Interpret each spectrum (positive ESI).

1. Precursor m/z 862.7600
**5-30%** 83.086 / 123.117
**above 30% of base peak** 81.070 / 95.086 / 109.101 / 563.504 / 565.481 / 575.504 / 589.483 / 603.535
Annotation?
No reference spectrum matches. No confident formula. Low-mass fragments fit 123.117 C9H15+, 109.101 C8H13+, 95.086 C7H11+, 83.086 C6H11+, 81.070 C6H9+. It comes off at 20.7 min.

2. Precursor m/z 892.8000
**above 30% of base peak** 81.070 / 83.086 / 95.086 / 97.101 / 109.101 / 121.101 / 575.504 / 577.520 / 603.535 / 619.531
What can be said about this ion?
Ion formula probably C55H106NO7+. It comes off at 20.8 min.
Peak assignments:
- 619.531: C39H71O5+
- 603.535: C39H71O4+
- 577.520: C37H69O4+
- 575.504: C37H67O4+
- 121.101: C9H13+
- 109.101: C8H13+
- 97.101: C7H13+
- 95.086: C7H11+
- 83.086: C6H11+
- 81.070: C6H9+

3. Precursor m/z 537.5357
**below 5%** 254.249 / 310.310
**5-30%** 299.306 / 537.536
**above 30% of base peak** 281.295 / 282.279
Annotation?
Tentatively N-[2-(hexadecanoylamino)ethyl]hexadecanamide, CCCCCCCCCCCCCCCC(=O)NCCNC(=O)CCCCCCCCCCCCCCC or a related isomer (C34H68N2O2, [M+H]+). Class: Fatty Acyls. (p = 0.58). It comes off at 20.8 min.
Structure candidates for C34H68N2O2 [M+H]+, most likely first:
- N-[2-(hexadecanoylamino)ethyl]hexadecanamide, CCCCCCCCCCCCCCCC(=O)NCCNC(=O)CCCCCCCCCCCCCCC 0.58
- 2-hexyl-N-[2-(2-hexyldecanoylamino)ethyl]decanamide, CCCCCCCCC(CCCCCC)C(=O)NCCNC(=O)C(CCCCCC)CCCCCCCC 0.04
- none of these 0.38
Peak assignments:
- 537.536: C34H69N2O2+ precursor
- 299.306: C18H39N2O+
- 282.279: C18H36NO+
- 281.295: C18H37N2+

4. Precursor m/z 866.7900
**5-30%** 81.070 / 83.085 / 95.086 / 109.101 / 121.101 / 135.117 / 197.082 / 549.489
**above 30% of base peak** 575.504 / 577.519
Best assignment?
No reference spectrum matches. No confident formula. Low-mass fragments fit 135.117 C10H15+, 121.101 C9H13+, 109.101 C8H13+, 95.086 C7H11+, 83.085 C6H11+, 81.070 C6H9+. It comes off at 20.8 min.

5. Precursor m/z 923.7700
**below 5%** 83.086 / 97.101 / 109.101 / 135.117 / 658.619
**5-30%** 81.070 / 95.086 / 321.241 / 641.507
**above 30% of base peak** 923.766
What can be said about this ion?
Ion formula probably C57H104NaO7+. Class: Glycerolipids. (p = 0.74). It comes off at 20.8 min.
Peak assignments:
- 923.766: C57H104NaO7+ precursor
- 135.117: C10H15+
- 109.101: C8H13+
- 97.101: C7H13+
- 95.086: C7H11+
- 83.086: C6H11+
- 81.070: C6H9+

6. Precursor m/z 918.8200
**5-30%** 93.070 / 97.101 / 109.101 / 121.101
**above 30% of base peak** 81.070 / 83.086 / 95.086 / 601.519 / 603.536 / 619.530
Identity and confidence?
Ion formula probably C57H108NO7+. It comes off at 20.8 min.
Peak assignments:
- 619.530: C39H71O5+
- 603.536: C39H71O4+
- 601.519: C39H69O4+
- 121.101: C9H13+
- 109.101: C8H13+
- 97.101: C7H13+
- 95.086: C7H11+
- 93.070: C7H9+
- 83.086: C6H11+
- 81.070: C6H9+

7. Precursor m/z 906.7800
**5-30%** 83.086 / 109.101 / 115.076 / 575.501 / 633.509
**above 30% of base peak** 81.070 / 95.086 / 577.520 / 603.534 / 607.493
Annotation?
Ion formula probably C55H104NO8+. It comes off at 20.8 min.
Peak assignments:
- 633.509: C39H69O6+
- 607.493: C37H67O6+
- 603.534: C39H71O4+
- 577.520: C37H69O4+
- 575.501: C37H67O4+
- 115.076: C6H11O2+
- 109.101: C8H13+
- 95.086: C7H11+
- 83.086: C6H11+
- 81.070: C6H9+

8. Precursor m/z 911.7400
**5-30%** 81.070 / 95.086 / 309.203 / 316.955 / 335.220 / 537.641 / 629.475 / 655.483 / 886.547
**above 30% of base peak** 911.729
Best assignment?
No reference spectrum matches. No confident formula. Low-mass fragments fit 95.086 C7H11+, 81.070 C6H9+. It comes off at 20.8 min.

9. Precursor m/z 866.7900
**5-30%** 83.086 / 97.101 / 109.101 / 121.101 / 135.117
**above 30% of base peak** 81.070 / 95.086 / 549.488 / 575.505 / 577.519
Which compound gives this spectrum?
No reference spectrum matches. No confident formula. Low-mass fragments fit 135.117 C10H15+, 121.101 C9H13+, 109.101 C8H13+, 97.101 C7H13+, 95.086 C7H11+, 83.086 C6H11+, 81.070 C6H9+. It comes off at 20.8 min.

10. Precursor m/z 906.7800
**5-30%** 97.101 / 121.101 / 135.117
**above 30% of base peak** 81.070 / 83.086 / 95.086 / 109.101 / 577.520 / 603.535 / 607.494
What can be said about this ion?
Ion formula probably C55H104NO8+. It comes off at 20.8 min.
Peak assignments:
- 607.494: C37H67O6+
- 603.535: C39H71O4+
- 577.520: C37H69O4+
- 135.117: C10H15+
- 121.101: C9H13+
- 109.101: C8H13+
- 97.101: C7H13+
- 95.086: C7H11+
- 83.086: C6H11+
- 81.070: C6H9+

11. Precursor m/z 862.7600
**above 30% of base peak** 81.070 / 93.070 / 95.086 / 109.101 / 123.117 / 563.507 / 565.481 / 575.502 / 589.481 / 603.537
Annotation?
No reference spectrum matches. No confident formula. Low-mass fragments fit 123.117 C9H15+, 109.101 C8H13+, 95.086 C7H11+, 93.070 C7H9+, 81.070 C6H9+. It comes off at 20.8 min.

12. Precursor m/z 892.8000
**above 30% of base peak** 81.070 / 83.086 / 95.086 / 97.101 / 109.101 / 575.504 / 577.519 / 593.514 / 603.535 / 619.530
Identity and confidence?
Ion formula probably C55H106NO7+. It comes off at 20.8 min.
Peak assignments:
- 619.530: C39H71O5+
- 603.535: C39H71O4+
- 593.514: C37H69O5+
- 577.519: C37H69O4+
- 575.504: C37H67O4+
- 109.101: C8H13+
- 97.101: C7H13+
- 95.086: C7H11+
- 83.086: C6H11+
- 81.070: C6H9+

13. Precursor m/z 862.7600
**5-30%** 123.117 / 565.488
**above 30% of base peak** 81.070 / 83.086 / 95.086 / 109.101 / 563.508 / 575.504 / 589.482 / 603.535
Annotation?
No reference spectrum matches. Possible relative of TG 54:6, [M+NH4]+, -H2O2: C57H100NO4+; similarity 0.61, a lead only. No confident formula. Low-mass fragments fit 123.117 C9H15+, 109.101 C8H13+, 95.086 C7H11+, 83.086 C6H11+, 81.070 C6H9+. It comes off at 20.9 min.

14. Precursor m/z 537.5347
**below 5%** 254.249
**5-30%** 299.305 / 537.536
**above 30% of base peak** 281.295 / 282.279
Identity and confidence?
Tentatively N-[2-(hexadecanoylamino)ethyl]hexadecanamide, CCCCCCCCCCCCCCCC(=O)NCCNC(=O)CCCCCCCCCCCCCCC or a related isomer (C34H68N2O2, [M+H]+). Class: Fatty Acyls. (p = 0.58). It comes off at 20.9 min.
Structure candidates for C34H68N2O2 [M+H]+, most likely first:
- N-[2-(hexadecanoylamino)ethyl]hexadecanamide, CCCCCCCCCCCCCCCC(=O)NCCNC(=O)CCCCCCCCCCCCCCC 0.58
- 2-hexyl-N-[2-(2-hexyldecanoylamino)ethyl]decanamide, CCCCCCCCC(CCCCCC)C(=O)NCCNC(=O)C(CCCCCC)CCCCCCCC 0.04
- none of these 0.38
Peak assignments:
- 537.536: C34H69N2O2+ precursor
- 299.305: C18H39N2O+
- 282.279: C18H36NO+
- 281.295: C18H37N2+

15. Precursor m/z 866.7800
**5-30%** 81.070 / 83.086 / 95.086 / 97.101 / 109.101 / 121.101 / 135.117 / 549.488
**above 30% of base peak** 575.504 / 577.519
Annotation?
Ion formula probably C53H104NO7+. It comes off at 20.9 min.
Peak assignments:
- 577.519: C37H69O4+
- 549.488: C35H65O4+
- 135.117: C10H15+
- 121.101: C9H13+
- 109.101: C8H13+
- 97.101: C7H13+
- 95.086: C7H11+
- 83.086: C6H11+
- 81.070: C6H9+

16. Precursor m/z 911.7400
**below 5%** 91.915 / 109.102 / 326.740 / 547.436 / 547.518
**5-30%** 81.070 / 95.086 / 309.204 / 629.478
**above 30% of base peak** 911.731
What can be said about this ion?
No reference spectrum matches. No confident formula. Low-mass fragments fit 109.102 C8H13+, 95.086 C7H11+, 81.070 C6H9+. It comes off at 20.9 min.

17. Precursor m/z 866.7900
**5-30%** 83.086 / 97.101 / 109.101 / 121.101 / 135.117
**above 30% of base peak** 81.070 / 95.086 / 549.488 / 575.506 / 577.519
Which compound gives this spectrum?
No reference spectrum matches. No confident formula. Low-mass fragments fit 135.117 C10H15+, 121.101 C9H13+, 109.101 C8H13+, 97.101 C7H13+, 95.086 C7H11+, 83.086 C6H11+, 81.070 C6H9+. It comes off at 20.9 min.

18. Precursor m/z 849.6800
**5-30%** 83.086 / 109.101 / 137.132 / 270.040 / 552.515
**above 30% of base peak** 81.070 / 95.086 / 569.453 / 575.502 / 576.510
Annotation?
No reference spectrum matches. No confident formula. Low-mass fragments fit 137.132 C10H17+, 109.101 C8H13+, 95.086 C7H11+, 83.086 C6H11+, 81.070 C6H9+. It comes off at 20.9 min.

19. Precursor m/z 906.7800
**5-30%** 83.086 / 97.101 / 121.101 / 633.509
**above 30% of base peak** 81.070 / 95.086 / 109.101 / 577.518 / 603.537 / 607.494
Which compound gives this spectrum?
Ion formula probably C55H104NO8+. It comes off at 20.9 min.
Peak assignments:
- 633.509: C39H69O6+
- 607.494: C37H67O6+
- 603.537: C39H71O4+
- 577.518: C37H69O4+
- 121.101: C9H13+
- 109.101: C8H13+
- 97.101: C7H13+
- 95.086: C7H11+
- 83.086: C6H11+
- 81.070: C6H9+

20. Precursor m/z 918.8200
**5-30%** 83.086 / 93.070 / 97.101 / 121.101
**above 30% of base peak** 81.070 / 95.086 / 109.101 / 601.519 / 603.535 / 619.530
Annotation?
Ion formula probably C57H108NO7+. It comes off at 20.9 min.
Peak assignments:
- 619.530: C39H71O5+
- 603.535: C39H71O4+
- 601.519: C39H69O4+
- 121.101: C9H13+
- 109.101: C8H13+
- 97.101: C7H13+
- 95.086: C7H11+
- 93.070: C7H9+
- 83.086: C6H11+
- 81.070: C6H9+

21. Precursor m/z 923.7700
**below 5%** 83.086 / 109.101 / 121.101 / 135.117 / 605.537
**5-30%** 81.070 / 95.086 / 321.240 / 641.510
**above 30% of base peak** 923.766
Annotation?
Ion formula probably C57H104NaO7+. It comes off at 20.9 min.
Peak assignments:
- 923.766: C57H104NaO7+ precursor
- 605.537: C35H73O7+
- 321.240: C18H34NaO3+
- 135.117: C10H15+
- 121.101: C9H13+
- 109.101: C8H13+
- 95.086: C7H11+
- 83.086: C6H11+
- 81.070: C6H9+

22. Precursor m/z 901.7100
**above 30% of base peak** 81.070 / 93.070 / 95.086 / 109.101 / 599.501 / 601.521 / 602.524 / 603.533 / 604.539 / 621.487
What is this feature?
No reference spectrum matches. No confident formula. Low-mass fragments fit 109.101 C8H13+, 95.086 C7H11+, 93.070 C7H9+, 81.070 C6H9+. It comes off at 20.9 min.

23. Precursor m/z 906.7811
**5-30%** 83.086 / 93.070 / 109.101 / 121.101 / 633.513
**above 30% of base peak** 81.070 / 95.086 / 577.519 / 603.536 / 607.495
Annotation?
Ion formula probably C55H104NO8+. It comes off at 20.9 min.
Peak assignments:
- 633.513: C39H69O6+
- 607.495: C37H67O6+
- 603.536: C39H71O4+
- 577.519: C37H69O4+
- 121.101: C9H13+
- 109.101: C8H13+
- 95.086: C7H11+
- 93.070: C7H9+
- 83.086: C6H11+
- 81.070: C6H9+

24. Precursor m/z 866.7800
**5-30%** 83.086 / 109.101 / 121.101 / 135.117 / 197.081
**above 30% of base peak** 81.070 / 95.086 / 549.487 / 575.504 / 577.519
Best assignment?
Ion formula probably C53H104NO7+. It comes off at 20.9 min.
Peak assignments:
- 577.519: C37H69O4+
- 549.487: C35H65O4+
- 197.081: C10H13O4+
- 135.117: C10H15+
- 121.101: C9H13+
- 109.101: C8H13+
- 95.086: C7H11+
- 83.086: C6H11+
- 81.070: C6H9+

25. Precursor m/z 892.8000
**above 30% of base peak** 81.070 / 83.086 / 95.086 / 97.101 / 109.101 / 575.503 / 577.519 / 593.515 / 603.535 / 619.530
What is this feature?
Ion formula probably C55H106NO7+. It comes off at 20.9 min.
Peak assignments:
- 619.530: C39H71O5+
- 603.535: C39H71O4+
- 593.515: C37H69O5+
- 577.519: C37H69O4+
- 575.503: C37H67O4+
- 109.101: C8H13+
- 97.101: C7H13+
- 95.086: C7H11+
- 83.086: C6H11+
- 81.070: C6H9+

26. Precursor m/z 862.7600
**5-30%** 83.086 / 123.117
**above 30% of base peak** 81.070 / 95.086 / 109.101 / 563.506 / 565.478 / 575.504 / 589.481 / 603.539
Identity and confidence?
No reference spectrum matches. No confident formula. Low-mass fragments fit 123.117 C9H15+, 109.101 C8H13+, 95.086 C7H11+, 83.086 C6H11+, 81.070 C6H9+. It comes off at 20.9 min.

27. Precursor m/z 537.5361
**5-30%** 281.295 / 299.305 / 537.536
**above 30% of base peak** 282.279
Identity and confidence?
Tentatively N-[2-(hexadecanoylamino)ethyl]hexadecanamide, CCCCCCCCCCCCCCCC(=O)NCCNC(=O)CCCCCCCCCCCCCCC or a related isomer (C34H68N2O2, [M+H]+). Class: Fatty Acyls. (p = 0.58). It comes off at 21.0 min.
Structure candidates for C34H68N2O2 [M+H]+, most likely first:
- N-[2-(hexadecanoylamino)ethyl]hexadecanamide, CCCCCCCCCCCCCCCC(=O)NCCNC(=O)CCCCCCCCCCCCCCC 0.58
- 2-hexyl-N-[2-(2-hexyldecanoylamino)ethyl]decanamide, CCCCCCCCC(CCCCCC)C(=O)NCCNC(=O)C(CCCCCC)CCCCCCCC 0.04
- none of these 0.38
Peak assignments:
- 537.536: C34H69N2O2+ precursor
- 299.305: C18H39N2O+
- 282.279: C18H36NO+
- 281.295: C18H37N2+

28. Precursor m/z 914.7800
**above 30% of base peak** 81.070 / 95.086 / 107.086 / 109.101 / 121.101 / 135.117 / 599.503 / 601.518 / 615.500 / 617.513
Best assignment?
Ion formula probably C55H105NNaO7+. Another ion of the same compound would help confirm this. (p = 0.86). It comes off at 21.0 min.
Peak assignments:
- 615.500: C37H68NaO5+
- 599.503: C37H68NaO4+
- 135.117: C10H15+
- 121.101: C9H13+
- 109.101: C8H13+
- 107.086: C8H11+
- 95.086: C7H11+
- 81.070: C6H9+

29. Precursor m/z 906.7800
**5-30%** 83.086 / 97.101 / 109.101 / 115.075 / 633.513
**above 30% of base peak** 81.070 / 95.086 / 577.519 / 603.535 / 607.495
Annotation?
Ion formula probably C55H104NO8+. It comes off at 21.0 min.
Peak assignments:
- 633.513: C39H69O6+
- 607.495: C37H67O6+
- 603.535: C39H71O4+
- 577.519: C37H69O4+
- 115.075: C6H11O2+
- 109.101: C8H13+
- 97.101: C7H13+
- 95.086: C7H11+
- 83.086: C6H11+
- 81.070: C6H9+

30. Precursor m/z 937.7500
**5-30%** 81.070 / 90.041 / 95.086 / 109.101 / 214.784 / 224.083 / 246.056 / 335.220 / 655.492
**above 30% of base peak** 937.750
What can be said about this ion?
Ion formula probably C57H102NaO8+. It comes off at 21.0 min.
Peak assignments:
- 937.750: C57H102NaO8+ precursor
- 224.083: C15H12O2+•
- 109.101: C8H13+
- 95.086: C7H11+
- 81.070: C6H9+

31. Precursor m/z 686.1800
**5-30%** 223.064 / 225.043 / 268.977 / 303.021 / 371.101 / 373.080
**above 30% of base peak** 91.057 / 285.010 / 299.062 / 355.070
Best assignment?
Reads as siloxane background ion. (p = 0.95). It comes off at 21.0 min.

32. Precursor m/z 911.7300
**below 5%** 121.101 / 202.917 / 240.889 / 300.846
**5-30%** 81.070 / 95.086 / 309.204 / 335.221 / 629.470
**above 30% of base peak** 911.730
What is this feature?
Ion formula probably C52H99N2O10+. (p = 0.59). It comes off at 21.0 min.
Structure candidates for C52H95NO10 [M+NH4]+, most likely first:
- CCCCCCCCC=CCCC=CC(O)C(COC1OC(CO)C(O)C(O)C1O)NC(=O)CCCCCCCC=CCCCCCOC(=O)CCCCCCCCCCCCC 0.16
- CCCCCC=CCCC=CC(O)C(COC1OC(CO)C(O)C(O)C1O)NC(=O)CCCCCCCC=CCCCCCOC(=O)CCCCCCCCCCCCCCCC 0.08
- CCCCCC=CCCC=CC(O)C(COC1OC(CO)C(O)C(O)C1O)NC(=O)CCCCCCCC=CCCCCOC(=O)CCCCCCCCCCCCCCCCC 0.05
- CCCCCCCCCC=CCCC=CC(O)C(COC1OC(CO)C(O)C(O)C1O)NC(=O)CCCCCCCC=CCCCCOC(=O)CCCCCCCCCCCCC 0.04
- CCCCC=CCCCCCCC(O)C(=O)NC(COC1OC(CO)C(O)C(O)C1OC(=O)CCCCCC=CCCCCCCCC)C(O)C=CCCCCCCCCCCC 0.03
- none of these 0.64
Peak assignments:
- 911.730: C52H99N2O10+ precursor
- 629.470: C34H65N2O8+
- 335.221: C20H31O4+
- 309.204: C13H29N2O6+
- 121.101: C9H13+
- 95.086: C7H11+
- 81.070: C6H9+

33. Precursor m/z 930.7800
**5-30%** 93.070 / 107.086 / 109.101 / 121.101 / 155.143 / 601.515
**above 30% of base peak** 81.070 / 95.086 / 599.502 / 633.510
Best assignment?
Ion formula probably C57H104NO8+. It comes off at 21.0 min.
Peak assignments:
- 633.510: C39H69O6+
- 599.502: C39H67O4+
- 155.143: C10H19O+
- 121.101: C9H13+
- 109.101: C8H13+
- 107.086: C8H11+
- 95.086: C7H11+
- 93.070: C7H9+
- 81.070: C6H9+

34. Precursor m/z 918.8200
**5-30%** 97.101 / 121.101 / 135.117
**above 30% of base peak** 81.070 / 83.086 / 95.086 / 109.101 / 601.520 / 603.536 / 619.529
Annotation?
Ion formula probably C57H108NO7+. It comes off at 21.0 min.
Peak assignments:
- 619.529: C39H71O5+
- 603.536: C39H71O4+
- 601.520: C39H69O4+
- 135.117: C10H15+
- 121.101: C9H13+
- 109.101: C8H13+
- 97.101: C7H13+
- 95.086: C7H11+
- 83.086: C6H11+
- 81.070: C6H9+

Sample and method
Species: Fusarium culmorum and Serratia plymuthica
Instrument: Q-Exactive
Preparation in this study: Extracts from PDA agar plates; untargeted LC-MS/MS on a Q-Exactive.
Medium: PDA agar
Treatment: co-culture interaction zone
Project: Fusarium - Serratia Interaction
Tags: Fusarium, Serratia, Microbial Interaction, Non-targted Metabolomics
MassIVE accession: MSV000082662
